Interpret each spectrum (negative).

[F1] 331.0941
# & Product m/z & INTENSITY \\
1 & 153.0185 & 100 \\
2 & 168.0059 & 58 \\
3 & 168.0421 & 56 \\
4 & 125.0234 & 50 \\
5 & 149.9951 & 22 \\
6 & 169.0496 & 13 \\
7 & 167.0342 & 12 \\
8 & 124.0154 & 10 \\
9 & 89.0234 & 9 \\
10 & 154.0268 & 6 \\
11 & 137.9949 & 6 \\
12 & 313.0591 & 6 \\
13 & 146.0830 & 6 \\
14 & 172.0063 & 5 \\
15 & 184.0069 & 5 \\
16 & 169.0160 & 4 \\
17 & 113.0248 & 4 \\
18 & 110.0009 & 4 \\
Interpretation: Not annotated. The spectrum may be mixed. Observed at 289 s. CE 40.

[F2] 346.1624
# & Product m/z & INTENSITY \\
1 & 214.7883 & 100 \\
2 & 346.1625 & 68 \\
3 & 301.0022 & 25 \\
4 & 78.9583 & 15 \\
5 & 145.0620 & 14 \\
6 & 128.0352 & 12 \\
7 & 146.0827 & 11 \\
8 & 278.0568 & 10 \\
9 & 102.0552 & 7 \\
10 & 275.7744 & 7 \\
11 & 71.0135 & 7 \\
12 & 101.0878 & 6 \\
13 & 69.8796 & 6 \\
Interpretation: Unassigned. Observed at 297 s. CE 40.

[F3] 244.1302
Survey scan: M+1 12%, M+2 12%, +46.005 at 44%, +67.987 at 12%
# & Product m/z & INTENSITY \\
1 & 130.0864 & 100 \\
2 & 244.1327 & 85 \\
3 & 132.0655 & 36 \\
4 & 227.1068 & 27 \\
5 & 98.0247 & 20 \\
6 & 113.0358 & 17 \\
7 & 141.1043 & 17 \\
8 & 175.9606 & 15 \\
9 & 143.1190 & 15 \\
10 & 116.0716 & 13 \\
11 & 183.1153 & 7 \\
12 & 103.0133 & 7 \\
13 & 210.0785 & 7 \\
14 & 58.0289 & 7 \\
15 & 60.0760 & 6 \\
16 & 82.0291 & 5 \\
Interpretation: Tentative formulas, best first: C10H18N3O4-, score 0.95. If right, neutral C10H19N3O4, [M-H]-. Assuming C10H18N3O4-: main product ions: 143.1190 C7H15N2O-, 132.0655 C5H10NO3-, 130.0864 C6H12NO2-, 116.0716 C5H10NO2-, 113.0358 C4H5N2O2-, 103.0133 C2H3N2O3-, 98.0247 C4H4NO2-, 82.0291 C4H4NO-, 58.0289 C2H4NO-. Observed at 308 s. CE 40.

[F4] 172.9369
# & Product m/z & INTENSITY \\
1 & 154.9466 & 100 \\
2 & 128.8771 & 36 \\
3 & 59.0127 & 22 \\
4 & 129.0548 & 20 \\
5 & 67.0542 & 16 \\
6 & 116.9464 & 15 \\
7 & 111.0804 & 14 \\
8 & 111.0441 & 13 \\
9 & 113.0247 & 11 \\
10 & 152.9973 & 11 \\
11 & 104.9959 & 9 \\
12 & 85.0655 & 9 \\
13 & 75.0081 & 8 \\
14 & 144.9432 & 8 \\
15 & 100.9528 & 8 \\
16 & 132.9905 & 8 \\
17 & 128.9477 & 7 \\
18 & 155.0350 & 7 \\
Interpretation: Reads as inorganic or metal-containing ion. A better scan would help confirm this. (p = 0.78) The spectrum may be mixed. Observed at 274 s. CE 40.

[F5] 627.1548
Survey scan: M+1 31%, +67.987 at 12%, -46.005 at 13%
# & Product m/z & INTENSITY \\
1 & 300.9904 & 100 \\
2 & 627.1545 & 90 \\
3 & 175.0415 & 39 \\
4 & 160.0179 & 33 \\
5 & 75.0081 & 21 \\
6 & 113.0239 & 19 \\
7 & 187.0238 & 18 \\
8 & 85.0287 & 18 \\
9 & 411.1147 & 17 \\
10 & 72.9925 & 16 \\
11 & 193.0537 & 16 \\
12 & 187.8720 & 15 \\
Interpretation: Not annotated. Observed at 321 s. CE 40.

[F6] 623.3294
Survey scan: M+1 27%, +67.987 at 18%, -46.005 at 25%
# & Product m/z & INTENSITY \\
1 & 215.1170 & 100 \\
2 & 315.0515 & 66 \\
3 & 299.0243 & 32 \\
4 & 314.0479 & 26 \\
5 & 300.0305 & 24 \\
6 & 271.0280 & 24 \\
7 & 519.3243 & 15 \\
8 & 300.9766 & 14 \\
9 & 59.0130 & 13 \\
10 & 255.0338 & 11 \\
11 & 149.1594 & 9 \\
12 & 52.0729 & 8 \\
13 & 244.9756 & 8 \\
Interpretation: Tentative formulas, best first: C23H52N4O13P-, score 0.24. Observed at 339 s. CE 40.

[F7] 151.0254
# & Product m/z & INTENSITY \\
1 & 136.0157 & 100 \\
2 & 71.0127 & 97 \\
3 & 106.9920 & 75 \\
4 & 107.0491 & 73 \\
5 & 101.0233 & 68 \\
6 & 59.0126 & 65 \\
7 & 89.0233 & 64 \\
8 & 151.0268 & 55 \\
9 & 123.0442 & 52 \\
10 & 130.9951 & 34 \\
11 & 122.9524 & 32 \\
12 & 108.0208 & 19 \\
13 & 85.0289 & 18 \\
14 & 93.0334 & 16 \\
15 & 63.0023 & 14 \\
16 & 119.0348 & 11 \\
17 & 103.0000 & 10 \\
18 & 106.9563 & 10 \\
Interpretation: No confident match or formula. The spectrum may be mixed. Observed at 273 s. CE 40.

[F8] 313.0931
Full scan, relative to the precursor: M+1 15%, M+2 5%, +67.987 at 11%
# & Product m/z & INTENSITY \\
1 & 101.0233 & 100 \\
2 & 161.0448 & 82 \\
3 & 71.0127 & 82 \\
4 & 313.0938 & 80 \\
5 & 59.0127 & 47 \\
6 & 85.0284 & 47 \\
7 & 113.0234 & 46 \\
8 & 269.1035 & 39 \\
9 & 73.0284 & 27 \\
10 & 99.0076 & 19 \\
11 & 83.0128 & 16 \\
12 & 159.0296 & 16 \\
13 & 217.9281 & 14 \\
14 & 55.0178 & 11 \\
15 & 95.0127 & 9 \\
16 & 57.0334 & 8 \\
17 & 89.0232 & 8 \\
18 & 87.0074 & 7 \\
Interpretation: No annotation. Observed at 315 s. CE 40.

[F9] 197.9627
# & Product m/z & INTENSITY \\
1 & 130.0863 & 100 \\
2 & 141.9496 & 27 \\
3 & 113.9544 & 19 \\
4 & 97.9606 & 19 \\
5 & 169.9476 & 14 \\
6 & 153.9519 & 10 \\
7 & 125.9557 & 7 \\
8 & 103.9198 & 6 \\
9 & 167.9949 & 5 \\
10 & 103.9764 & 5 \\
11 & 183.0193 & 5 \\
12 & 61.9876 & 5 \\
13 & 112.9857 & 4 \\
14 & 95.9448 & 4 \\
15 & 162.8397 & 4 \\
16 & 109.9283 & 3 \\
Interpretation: Reads as inorganic or metal-containing ion. (p = 0.80) The spectrum may be mixed. Observed at 219 s. CE 40.

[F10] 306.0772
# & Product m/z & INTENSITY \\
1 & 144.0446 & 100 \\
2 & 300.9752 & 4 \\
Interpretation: Tentative formulas, best first: C18H12NO4-, score 0.72. If right, neutral C18H13NO4, [M-H]-. The spectrum may be mixed. Observed at 284 s. CE 40.

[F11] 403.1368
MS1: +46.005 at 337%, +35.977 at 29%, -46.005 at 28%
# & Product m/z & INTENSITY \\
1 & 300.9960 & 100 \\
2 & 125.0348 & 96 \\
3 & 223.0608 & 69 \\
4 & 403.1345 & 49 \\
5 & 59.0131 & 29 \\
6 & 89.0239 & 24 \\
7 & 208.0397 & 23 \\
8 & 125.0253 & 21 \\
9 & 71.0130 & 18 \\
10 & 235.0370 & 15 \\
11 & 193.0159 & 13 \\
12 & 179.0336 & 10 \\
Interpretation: Unknown. Observed at 290 s. CE 40.

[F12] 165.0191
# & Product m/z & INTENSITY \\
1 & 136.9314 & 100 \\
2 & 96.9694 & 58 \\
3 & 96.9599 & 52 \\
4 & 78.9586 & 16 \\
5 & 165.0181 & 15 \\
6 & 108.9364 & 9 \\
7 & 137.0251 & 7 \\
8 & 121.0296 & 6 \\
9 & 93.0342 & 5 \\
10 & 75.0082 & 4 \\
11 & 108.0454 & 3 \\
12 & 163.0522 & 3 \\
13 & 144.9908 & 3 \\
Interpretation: Ion formula probably C8H5O4-. Much of the strong signal is not assigned to this ion. The spectrum may be mixed. Observed at 274 s. CE 40.

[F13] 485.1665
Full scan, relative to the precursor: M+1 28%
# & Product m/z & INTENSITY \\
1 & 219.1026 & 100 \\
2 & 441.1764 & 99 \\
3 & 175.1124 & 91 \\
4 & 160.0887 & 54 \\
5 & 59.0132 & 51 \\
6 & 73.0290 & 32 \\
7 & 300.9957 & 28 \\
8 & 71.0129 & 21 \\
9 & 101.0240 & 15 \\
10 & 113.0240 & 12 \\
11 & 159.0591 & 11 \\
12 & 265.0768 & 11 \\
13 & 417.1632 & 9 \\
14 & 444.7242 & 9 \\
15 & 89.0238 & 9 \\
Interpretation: Likely formula C22H30O12 ([M-H]-, ion C22H29O12-). (p = 0.96). Observed at 339 s. CE 40.
Assigned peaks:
- m/z 175.1124 C12H15O-
- m/z 160.0887 C11H12O-•
- m/z 113.0240 C5H5O3-
- m/z 101.0240 C4H5O3-
- m/z 89.0238 C3H5O3-
- m/z 73.0290 C3H5O2-
- m/z 71.0129 C3H3O2-
- m/z 59.0132 C2H3O2-

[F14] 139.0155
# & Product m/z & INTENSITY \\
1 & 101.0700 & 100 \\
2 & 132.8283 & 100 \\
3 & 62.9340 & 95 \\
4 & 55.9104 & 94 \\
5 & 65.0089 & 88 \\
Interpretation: Reads as inorganic or metal-containing ion. (p = 0.65) The spectrum may be mixed. Observed at 251 s. CE 40.

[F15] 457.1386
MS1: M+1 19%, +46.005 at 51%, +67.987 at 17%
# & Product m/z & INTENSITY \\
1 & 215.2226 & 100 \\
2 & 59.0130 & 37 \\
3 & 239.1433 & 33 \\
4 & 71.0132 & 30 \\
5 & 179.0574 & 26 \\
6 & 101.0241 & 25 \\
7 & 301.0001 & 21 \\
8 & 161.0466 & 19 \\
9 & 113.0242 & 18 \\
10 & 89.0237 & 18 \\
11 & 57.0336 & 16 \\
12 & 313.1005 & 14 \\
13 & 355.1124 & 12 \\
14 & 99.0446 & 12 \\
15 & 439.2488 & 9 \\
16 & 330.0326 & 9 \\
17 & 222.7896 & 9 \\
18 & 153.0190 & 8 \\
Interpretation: Ion formula probably C17H29O12S-. Observed at 300 s. CE 40.

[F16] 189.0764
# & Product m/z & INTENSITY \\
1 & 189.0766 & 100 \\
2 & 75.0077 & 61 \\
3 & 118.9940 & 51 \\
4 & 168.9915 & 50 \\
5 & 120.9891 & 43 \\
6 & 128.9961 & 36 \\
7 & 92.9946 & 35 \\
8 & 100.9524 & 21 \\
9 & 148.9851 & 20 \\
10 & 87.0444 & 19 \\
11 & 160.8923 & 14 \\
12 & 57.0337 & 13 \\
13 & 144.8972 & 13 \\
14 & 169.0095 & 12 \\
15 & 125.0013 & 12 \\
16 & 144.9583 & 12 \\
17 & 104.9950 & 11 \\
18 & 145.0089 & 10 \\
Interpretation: No confident match or formula. The spectrum may be mixed. Observed at 297 s. CE 40.

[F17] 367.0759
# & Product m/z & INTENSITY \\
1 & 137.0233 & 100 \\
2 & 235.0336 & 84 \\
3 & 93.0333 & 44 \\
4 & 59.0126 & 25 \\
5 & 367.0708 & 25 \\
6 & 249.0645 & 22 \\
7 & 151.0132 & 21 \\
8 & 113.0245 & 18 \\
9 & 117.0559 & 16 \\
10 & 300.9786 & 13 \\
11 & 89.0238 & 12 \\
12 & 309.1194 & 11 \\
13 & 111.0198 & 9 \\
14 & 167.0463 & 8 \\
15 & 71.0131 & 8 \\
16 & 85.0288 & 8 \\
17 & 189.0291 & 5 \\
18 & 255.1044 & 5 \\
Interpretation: Likely formula C13H18N2O9 ([M+Na-2H]-, ion C13H16N2NaO9-). Likely class: Pyrimidine nucleosides. This ion alone may not settle the call. (p = 0.79) The spectrum may be mixed. Observed at 290 s. CE 40.
Assigned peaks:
- m/z 367.0708 C13H16N2NaO9- precursor
- m/z 235.0336 C10H7N2O5-
- m/z 189.0291 C9H5N2O3-
- m/z 167.0463 C10H8NaO-
- m/z 137.0233 C7H5O3-
- m/z 117.0559 C5H9O3-
- m/z 113.0245 C5H5O3-
- m/z 111.0198 C4H3N2O2-
- m/z 93.0333 C6H5O-
- m/z 89.0238 C3H5O3-
- m/z 85.0288 C4H5O2-
- m/z 71.0131 C3H3O2-
- m/z 59.0126 C2H3O2-

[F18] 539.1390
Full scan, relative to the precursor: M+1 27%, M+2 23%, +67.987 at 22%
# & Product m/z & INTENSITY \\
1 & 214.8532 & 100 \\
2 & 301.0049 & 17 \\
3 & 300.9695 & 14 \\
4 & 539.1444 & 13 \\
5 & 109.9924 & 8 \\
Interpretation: Ion formula probably C18H32ClO16-. This ion alone may not settle the call. Much of the strong signal is not assigned to this ion. Observed at 229 s. CE 40.

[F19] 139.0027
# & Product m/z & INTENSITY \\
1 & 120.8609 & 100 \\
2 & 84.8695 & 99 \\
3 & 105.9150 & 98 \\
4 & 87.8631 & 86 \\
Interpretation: Reads as inorganic or metal-containing ion. (p = 0.65) The spectrum may be mixed. Observed at 258 s. CE 40.

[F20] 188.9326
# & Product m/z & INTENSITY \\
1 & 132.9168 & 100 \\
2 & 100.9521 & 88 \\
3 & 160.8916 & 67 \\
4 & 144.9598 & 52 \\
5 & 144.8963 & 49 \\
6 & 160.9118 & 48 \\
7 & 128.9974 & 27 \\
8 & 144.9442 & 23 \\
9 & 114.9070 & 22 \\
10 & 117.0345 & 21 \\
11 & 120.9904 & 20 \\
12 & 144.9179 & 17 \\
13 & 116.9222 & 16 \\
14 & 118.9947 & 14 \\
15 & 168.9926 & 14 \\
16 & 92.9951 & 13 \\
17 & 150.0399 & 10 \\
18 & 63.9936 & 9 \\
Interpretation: Reads as inorganic or metal-containing ion. (p = 0.80) The spectrum may be mixed. Observed at 237 s. CE 40.

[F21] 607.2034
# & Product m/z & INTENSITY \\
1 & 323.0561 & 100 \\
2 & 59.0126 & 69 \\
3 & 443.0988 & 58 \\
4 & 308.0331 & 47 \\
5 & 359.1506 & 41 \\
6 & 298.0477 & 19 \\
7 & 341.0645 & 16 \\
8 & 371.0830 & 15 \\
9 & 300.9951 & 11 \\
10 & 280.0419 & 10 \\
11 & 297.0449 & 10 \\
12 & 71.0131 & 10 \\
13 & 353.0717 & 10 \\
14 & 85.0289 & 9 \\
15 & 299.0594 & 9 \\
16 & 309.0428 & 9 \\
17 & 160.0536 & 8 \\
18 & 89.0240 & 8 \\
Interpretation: Unknown. The spectrum may be mixed. Observed at 325 s. CE 40.

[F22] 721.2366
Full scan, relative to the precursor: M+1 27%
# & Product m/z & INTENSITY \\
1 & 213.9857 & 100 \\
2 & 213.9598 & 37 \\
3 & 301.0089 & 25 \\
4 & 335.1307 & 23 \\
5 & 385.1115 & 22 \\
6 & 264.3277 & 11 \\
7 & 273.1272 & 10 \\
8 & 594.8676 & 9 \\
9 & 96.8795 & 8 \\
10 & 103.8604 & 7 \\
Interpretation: Tentative formulas, best first: C26H47N2O17P2-, score 0.15. Observed at 327 s. CE 40.

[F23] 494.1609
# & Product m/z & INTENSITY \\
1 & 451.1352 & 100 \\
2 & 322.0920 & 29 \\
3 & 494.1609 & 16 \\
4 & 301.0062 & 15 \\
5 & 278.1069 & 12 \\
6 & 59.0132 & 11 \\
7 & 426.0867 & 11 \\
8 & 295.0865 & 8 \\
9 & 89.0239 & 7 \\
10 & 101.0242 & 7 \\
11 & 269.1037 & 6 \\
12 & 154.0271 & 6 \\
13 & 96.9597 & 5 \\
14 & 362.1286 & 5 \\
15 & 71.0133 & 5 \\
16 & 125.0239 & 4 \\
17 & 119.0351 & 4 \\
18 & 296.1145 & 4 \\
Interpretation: Ion formula probably C20H29O14-. What was isolated is the M+1 isotope of that ion. The spectrum may be mixed. Observed at 300 s. CE 40.

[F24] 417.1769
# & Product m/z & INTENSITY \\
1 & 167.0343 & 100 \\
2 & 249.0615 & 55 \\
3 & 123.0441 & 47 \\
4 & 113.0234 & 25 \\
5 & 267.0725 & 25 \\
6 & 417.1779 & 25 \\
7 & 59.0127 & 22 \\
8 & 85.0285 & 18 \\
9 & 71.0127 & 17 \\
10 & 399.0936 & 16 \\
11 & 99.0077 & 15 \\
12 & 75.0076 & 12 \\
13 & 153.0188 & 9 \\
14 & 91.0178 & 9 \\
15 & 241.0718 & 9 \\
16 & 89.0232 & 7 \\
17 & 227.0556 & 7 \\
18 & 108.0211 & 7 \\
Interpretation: Ion formula probably C19H29O10-. This ion alone may not settle the call. (p = 0.73) The spectrum may be mixed. Observed at 317 s. CE 40.
Assigned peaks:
- m/z 417.1779 C19H29O10- precursor
- m/z 167.0343 C8H7O4-
- m/z 153.0188 C7H5O4-
- m/z 123.0441 C7H7O2-
- m/z 113.0234 C5H5O3-
- m/z 99.0077 C4H3O3-
- m/z 89.0232 C3H5O3-
- m/z 85.0285 C4H5O2-
- m/z 75.0076 C2H3O3-
- m/z 71.0127 C3H3O2-
- m/z 59.0127 C2H3O2-

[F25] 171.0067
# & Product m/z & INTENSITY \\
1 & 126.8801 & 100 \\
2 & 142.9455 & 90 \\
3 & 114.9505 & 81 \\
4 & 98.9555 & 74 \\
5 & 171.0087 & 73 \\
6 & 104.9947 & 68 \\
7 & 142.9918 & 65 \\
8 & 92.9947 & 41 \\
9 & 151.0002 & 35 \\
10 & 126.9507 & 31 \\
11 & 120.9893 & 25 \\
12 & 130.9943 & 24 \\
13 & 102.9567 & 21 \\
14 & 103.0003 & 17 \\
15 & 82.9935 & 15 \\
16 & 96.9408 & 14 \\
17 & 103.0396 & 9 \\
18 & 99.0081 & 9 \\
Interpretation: Neutral losses: HF to 151.0002. The spectrum may be mixed. Observed at 273 s. CE 40.

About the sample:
Species: Triticum aestivum
Mass spectrometer: Thermo Q Exactive HF-X Orbitrap
Preparation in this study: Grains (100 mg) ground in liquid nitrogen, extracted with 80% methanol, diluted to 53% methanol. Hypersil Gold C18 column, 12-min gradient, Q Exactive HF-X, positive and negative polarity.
Sample metadata: material: grain; strain: Zhoumai 22; extract: 80% methanol; method: negative polarity, C18; cultivar: ZM22
Project: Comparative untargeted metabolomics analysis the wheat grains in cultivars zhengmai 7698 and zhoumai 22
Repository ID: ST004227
